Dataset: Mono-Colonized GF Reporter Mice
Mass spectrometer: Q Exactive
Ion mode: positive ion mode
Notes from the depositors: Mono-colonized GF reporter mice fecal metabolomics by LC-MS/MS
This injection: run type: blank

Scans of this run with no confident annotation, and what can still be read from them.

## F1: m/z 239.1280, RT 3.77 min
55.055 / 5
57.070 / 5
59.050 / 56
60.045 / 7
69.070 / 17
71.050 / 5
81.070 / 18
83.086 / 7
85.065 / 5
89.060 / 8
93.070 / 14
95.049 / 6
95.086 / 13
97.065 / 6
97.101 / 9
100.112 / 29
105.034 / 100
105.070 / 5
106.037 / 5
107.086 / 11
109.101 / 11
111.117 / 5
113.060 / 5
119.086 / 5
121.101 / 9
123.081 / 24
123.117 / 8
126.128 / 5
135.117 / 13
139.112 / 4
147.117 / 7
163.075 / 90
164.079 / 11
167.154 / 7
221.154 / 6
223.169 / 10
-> Ion C13H19O4+, likely [M+H]+ of C13H18O4; structure open. Likely class: Benzene and substituted derivatives. This scan alone may not settle the call. Confidence 0.90.
Fragment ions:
- 55.055 C4H7+
- 57.070 C4H9+
- 59.050 C3H7O+
- 69.070 C5H9+
- 71.050 C4H7O+
- 81.070 C6H9+
- 83.086 C6H11+
- 85.065 C5H9O+
- 89.060 C4H9O2+
- 93.070 C7H9+
- 95.049 C6H7O+
- 95.086 C7H11+
- 97.065 C6H9O+
- 97.101 C7H13+
- 105.034 C7H5O+
- 105.070 C8H9+
- 107.086 C8H11+
- 109.101 C8H13+
- 111.117 C8H15+
- 113.060 C6H9O2+
- 119.086 C9H11+
- 121.101 C9H13+
- 123.081 C8H11O+
- 123.117 C9H15+
- 135.117 C10H15+
- 139.112 C9H15O+
- 147.117 C11H15+
- 163.075 C10H11O2+

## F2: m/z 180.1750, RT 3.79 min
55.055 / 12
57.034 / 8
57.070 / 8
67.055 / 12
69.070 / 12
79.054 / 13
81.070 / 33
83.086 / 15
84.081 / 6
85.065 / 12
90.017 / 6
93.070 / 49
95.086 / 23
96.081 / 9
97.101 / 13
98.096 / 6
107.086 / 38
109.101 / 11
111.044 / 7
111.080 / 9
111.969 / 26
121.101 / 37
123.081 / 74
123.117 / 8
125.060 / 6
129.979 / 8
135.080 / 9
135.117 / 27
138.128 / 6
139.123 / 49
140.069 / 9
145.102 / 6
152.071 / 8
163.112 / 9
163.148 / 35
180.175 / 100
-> Ion formula C12H22N+; adduct and structure open. May be an in-source fragment. Confidence 0.99.
Fragment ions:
- 55.055 C4H7+
- 57.070 C4H9+
- 67.055 C5H7+
- 69.070 C5H9+
- 79.054 C6H7+
- 81.070 C6H9+
- 83.086 C6H11+
- 84.081 C5H10N+
- 93.070 C7H9+
- 95.086 C7H11+
- 96.081 C6H10N+
- 97.101 C7H13+
- 98.096 C6H12N+
- 107.086 C8H11+
- 109.101 C8H13+
- 121.101 C9H13+
- 123.117 C9H15+
- 135.117 C10H15+
- 138.128 C9H16N+
- 163.148 C12H19+
- 180.175 precursor

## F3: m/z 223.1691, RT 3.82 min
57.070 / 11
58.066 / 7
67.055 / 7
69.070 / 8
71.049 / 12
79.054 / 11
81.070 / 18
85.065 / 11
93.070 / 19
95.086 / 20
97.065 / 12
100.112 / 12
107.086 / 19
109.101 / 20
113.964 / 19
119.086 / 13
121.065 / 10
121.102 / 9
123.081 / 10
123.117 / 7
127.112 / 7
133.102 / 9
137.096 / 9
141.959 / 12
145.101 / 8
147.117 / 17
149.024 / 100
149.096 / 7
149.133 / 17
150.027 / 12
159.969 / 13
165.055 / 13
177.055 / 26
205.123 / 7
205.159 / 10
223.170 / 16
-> Ion formula C14H23O2+; adduct and structure open.

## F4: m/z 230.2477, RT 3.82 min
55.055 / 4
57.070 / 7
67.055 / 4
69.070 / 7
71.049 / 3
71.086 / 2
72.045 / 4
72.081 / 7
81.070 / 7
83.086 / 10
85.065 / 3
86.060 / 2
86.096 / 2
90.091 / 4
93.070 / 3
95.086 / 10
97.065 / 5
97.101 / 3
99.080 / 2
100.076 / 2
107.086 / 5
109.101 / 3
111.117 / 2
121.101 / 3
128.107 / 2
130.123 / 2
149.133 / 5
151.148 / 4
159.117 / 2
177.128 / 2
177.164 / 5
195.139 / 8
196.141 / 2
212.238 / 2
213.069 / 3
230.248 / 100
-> Ion C14H32NO+, likely [M+H]+ of C14H31NO; structure open. Confidence 0.70.
Fragment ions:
- 55.055 C4H7+
- 57.070 C4H9+
- 67.055 C5H7+
- 69.070 C5H9+
- 71.049 C4H7O+
- 71.086 C5H11+
- 72.081 C4H10N+
- 81.070 C6H9+
- 83.086 C6H11+
- 85.065 C5H9O+
- 86.096 C5H12N+
- 90.091 C4H12NO+
- 95.086 C7H11+
- 97.101 C7H13+
- 99.080 C6H11O+
- 109.101 C8H13+
- 111.117 C8H15+
- 130.123 C7H16NO+
- 212.238 C14H30N+
- 230.248 precursor

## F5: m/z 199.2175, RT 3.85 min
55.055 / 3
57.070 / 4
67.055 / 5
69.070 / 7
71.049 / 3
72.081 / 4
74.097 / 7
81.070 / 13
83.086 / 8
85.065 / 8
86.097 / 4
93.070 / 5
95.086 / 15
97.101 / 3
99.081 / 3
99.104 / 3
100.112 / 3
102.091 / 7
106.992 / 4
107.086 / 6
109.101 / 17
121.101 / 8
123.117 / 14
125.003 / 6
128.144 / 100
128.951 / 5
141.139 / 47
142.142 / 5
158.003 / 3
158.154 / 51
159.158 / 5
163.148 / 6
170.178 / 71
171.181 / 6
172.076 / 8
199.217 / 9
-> Small ions: 141.139 C8H17N2+, 128.144 C8H18N+, 83.086 C6H11+, 74.097 C4H12N+, 69.070 C5H9+.

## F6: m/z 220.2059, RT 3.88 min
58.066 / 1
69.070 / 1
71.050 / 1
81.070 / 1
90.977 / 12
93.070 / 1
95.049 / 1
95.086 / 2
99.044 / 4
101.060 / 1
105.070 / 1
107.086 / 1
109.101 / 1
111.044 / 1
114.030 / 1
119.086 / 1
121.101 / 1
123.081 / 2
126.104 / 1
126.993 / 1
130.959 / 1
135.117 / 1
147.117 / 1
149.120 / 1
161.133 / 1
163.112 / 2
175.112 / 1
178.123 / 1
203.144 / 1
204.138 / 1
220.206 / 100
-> Ion formula probably C15H26N+.

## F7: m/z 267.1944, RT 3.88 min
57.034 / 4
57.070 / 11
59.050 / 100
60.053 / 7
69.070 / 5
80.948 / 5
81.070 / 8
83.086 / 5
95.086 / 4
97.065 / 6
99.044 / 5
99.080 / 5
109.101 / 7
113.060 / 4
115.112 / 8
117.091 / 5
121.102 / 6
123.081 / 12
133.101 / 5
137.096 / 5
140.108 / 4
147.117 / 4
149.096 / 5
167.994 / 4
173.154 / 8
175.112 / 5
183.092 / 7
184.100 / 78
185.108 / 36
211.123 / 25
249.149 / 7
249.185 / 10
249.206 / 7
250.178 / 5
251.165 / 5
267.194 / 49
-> Small ions: 173.154 C10H21O2+, 123.081 C8H11O+, 121.102 C9H13+, 117.091 C6H13O2+, 115.112 C7H15O+, 109.101 C8H13+, 99.044 C5H7O2+, 97.065 C6H9O+, 83.086 C6H11+, 81.070 C6H9+, 59.050 C3H7O+, 57.070 C4H9+.

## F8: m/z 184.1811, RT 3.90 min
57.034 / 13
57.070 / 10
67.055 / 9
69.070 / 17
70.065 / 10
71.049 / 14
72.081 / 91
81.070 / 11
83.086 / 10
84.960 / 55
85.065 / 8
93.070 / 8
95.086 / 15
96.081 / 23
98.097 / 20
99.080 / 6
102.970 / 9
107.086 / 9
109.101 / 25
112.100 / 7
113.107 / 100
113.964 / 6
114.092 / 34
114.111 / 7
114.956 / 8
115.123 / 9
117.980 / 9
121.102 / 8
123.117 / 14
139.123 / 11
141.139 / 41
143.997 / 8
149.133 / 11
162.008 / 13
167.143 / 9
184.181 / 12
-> Ion formula probably C10H22N3+. Another ion of the same compound would help confirm this. Confidence 0.85.
Fragment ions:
- 57.070 C4H9+
- 67.055 C5H7+
- 69.070 C5H9+
- 70.065 C4H8N+
- 72.081 C4H10N+
- 81.070 C6H9+
- 83.086 C6H11+
- 93.070 C7H9+
- 95.086 C7H11+
- 96.081 C6H10N+
- 98.097 C6H12N+
- 109.101 C8H13+
- 113.107 C6H13N2+
- 115.123 C6H15N2+
- 123.117 C9H15+
- 139.123 C8H15N2+
- 141.139 C8H17N2+
- 184.181 precursor

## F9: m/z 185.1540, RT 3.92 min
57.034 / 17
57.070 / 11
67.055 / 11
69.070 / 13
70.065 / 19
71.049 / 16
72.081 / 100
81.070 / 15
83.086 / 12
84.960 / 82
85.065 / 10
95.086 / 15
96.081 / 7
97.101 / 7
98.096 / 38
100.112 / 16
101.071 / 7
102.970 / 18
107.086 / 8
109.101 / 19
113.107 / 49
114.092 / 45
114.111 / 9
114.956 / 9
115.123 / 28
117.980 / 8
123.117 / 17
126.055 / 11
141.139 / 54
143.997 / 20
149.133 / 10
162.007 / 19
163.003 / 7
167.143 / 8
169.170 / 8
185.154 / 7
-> Small ions: 167.143 C11H19O+, 141.139 C8H17N2+, 123.117 C9H15+, 115.123 C6H15N2+, 114.092 C6H12NO+, 113.107 C6H13N2+, 109.101 C8H13+, 97.101 C7H13+, 95.086 C7H11+, 85.065 C5H9O+, 83.086 C6H11+, 81.070 C6H9+, 71.049 C4H7O+, 69.070 C5H9+, 67.055 C5H7+, 57.070 C4H9+, 57.034 C3H5O+.

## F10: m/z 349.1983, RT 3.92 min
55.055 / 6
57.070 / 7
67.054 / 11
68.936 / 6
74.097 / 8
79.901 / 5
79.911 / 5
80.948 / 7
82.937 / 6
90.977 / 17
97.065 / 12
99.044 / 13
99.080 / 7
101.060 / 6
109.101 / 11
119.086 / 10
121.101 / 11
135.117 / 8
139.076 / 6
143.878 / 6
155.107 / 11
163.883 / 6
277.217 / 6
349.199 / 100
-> Ion formula probably C18H30NaO5+. Another ion of the same compound would help confirm this. Confidence 0.75.
Fragment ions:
- 55.055 C4H7+
- 57.070 C4H9+
- 67.054 C5H7+
- 97.065 C6H9O+
- 99.044 C5H7O2+
- 99.080 C6H11O+
- 101.060 C5H9O2+
- 109.101 C8H13+
- 119.086 C9H11+
- 121.101 C9H13+
- 135.117 C10H15+
- 139.076 C8H11O2+
- 155.107 C9H15O2+
- 349.199 precursor

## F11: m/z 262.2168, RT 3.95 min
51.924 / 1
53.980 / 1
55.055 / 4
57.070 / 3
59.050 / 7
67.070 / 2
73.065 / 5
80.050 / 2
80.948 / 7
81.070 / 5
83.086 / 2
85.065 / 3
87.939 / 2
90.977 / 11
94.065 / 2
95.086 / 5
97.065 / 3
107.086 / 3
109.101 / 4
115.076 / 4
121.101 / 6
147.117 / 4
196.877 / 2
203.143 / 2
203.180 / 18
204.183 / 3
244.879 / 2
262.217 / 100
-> Ion formula probably C17H28NO+. Confidence 0.63.
Fragment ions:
- 55.055 C4H7+
- 57.070 C4H9+
- 59.050 C3H7O+
- 73.065 C4H9O+
- 80.050 C5H6N+
- 81.070 C6H9+
- 83.086 C6H11+
- 85.065 C5H9O+
- 94.065 C6H8N+
- 95.086 C7H11+
- 97.065 C6H9O+
- 107.086 C8H11+
- 109.101 C8H13+
- 121.101 C9H13+
- 147.117 C11H15+
- 203.143 C14H19O+
- 203.180 C15H23+
- 262.217 precursor

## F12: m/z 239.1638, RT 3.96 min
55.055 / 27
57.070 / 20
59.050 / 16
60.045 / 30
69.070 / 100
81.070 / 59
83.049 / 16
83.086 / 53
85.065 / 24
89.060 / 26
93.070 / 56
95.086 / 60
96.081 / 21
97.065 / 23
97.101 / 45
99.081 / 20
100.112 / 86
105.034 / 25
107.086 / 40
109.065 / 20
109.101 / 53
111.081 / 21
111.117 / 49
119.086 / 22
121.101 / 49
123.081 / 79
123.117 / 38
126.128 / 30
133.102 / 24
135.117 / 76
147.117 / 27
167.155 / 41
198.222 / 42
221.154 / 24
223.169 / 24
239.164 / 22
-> Precursor loses H2O to 221.154. Small ions: 167.155 C10H19N2+, 147.117 C11H15+, 135.117 C10H15+, 133.102 C10H13+, 123.117 C9H15+, 123.081 C8H11O+, 121.101 C9H13+, 119.086 C9H11+, 111.117 C8H15+, 111.081 C7H11O+, 109.101 C8H13+, 109.065 C7H9O+, 107.086 C8H11+, 100.112 C6H14N+, 99.081 C6H11O+, 97.101 C7H13+, 97.065 C6H9O+, 95.086 C7H11+, 93.070 C7H9+, 89.060 C4H9O2+, 85.065 C5H9O+, 83.086 C6H11+, 83.049 C5H7O+, 81.070 C6H9+, 69.070 C5H9+, 60.045 C2H6NO+, 59.050 C3H7O+, 57.070 C4H9+, 55.055 C4H7+.

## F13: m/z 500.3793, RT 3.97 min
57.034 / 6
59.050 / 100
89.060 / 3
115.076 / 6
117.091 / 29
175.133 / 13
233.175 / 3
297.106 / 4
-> [M+NH4]+ of C24H50O9, probably PPG (8), CC(O)COC(C)COC(C)COC(C)COC(C)COC(C)COC(C)COC(C)CO. Likely class: Organooxygen compounds. Confidence 0.72.
Fragment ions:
- 57.034 C3H5O+
- 59.050 C3H7O+
- 115.076 C6H11O2+
- 117.091 C6H13O2+
- 175.133 C9H19O3+
Possible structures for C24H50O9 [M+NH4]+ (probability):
- PPG (8), CC(O)COC(C)COC(C)COC(C)COC(C)COC(C)COC(C)COC(C)CO (0.72)
- CC(O)COC(C)COC(C)COC(C)COCC(C)OCC(C)OCC(C)OCC(C)O (0.06)
- not listed (0.22)

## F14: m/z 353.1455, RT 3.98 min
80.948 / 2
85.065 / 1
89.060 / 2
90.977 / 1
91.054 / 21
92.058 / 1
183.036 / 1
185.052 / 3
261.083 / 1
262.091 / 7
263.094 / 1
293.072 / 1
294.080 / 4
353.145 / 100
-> [M]+ of C25H22P, probably Benzyltriphenylphosphonium, c1ccc(C[P+](c2ccccc2)(c2ccccc2)c2ccccc2)cc1.

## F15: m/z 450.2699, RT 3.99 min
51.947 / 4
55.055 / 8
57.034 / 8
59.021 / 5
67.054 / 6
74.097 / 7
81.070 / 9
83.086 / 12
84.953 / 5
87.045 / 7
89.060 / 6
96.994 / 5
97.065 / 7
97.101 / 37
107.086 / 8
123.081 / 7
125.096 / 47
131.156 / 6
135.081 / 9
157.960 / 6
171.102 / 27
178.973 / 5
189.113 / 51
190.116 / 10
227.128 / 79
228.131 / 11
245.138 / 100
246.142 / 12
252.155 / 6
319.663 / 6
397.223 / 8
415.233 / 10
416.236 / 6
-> Ion formula probably C21H40NO9+.
Fragment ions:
- 55.055 C4H7+
- 57.034 C3H5O+
- 67.054 C5H7+
- 81.070 C6H9+
- 83.086 C6H11+
- 87.045 C4H7O2+
- 89.060 C4H9O2+
- 97.065 C6H9O+
- 97.101 C7H13+
- 107.086 C8H11+
- 123.081 C8H11O+
- 125.096 C8H13O+
- 135.081 C9H11O+
- 171.102 C9H15O3+
- 189.113 C9H17O4+
- 227.128 C12H19O4+
- 245.138 C12H21O5+
- 397.223 C21H33O7+
- 415.233 C21H35O8+

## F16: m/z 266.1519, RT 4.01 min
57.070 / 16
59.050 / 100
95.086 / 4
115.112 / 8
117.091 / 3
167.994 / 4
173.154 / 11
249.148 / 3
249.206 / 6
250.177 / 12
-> Ion formula probably C13H25KNO2+. Another ion of the same compound would help confirm this. Confidence 0.80.
Fragment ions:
- 57.070 C4H9+
- 59.050 C3H7O+
- 115.112 C7H15O+
- 173.154 C10H21O2+
